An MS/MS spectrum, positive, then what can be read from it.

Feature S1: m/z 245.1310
strong (>30%): 154.072
medium (5-30%): 70.068 103.058 112.025 120.081 [C8H10N+] 153.069 [C12H9+] 155.006 155.085 [C12H11+] 172.112 [C12H14N+] 198.047 217.133 [C13H17N2O+]
weak (<5%): 98.052 99.066 121.072 125.071 126.042 131.046 170.077 195.116 227.109 235.074 245.128 [C14H17N2O2+ (precursor)]
Annotation: Ion formula probably C14H17N2O2+. This scan alone may not settle the call. Estimated probability 0.81. Retention time: 146 s.
Chance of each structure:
  24% cyclo(L-Phe-D-Pro), O=C1NC(Cc2ccccc2)C(=O)N2CCCC12 as [M+H]+
  9% Prolylyphenylalanine, O=C(O)C(Cc1ccccc1)NC(=O)C1CCCN1 as [M+H-H2O]+
  67% other

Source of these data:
Species: Pseudomonas aeruginosa
Acquired on: microTOF LC
Genotype: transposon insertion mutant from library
Strain: PA14
Extract: ethyl acetate/methanol
Data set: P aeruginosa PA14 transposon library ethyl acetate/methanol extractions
